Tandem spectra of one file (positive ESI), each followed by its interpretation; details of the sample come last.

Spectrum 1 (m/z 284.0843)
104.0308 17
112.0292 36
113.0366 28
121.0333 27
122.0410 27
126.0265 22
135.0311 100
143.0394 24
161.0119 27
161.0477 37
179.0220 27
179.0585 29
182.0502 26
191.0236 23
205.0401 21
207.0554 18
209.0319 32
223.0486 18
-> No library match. No formula scored well. Observed at 1.3 min.

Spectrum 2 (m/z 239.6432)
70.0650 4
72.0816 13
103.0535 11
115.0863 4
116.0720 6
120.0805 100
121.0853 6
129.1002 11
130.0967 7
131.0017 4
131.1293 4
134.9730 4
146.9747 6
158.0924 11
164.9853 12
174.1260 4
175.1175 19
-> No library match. No formula scored well. Observed at 1.5 min.

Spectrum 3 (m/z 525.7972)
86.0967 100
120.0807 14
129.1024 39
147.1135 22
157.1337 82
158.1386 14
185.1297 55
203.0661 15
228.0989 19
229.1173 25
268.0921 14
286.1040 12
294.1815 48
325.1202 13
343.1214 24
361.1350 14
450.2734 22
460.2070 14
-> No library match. No formula scored well. By mass alone: 157.1337 C8H17N2O+, 129.1024 C6H13N2O+, 120.0807 C8H10N+, 86.0967 C5H12N+. Possible markers: 86.0967 (leucine or isoleucine immonium). Observed at 3.3 min.

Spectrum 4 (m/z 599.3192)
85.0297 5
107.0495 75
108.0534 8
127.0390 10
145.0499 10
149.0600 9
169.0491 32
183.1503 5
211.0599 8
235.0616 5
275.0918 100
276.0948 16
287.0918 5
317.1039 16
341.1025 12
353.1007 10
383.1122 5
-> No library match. No formula scored well. By mass alone: 127.0390 C6H7O3+, 107.0495 C7H7O+. Observed at 3.6 min.

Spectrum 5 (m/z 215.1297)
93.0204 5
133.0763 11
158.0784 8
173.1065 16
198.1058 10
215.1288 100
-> Composition C12H15N4+; not identified further. A better scan would help confirm this. Observed at 0.6 min.

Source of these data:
Sample origin: Malus domestica
Instrument: maXis
Material: apple cider
Strain: Newtown Pippin
Keywords: apple cider
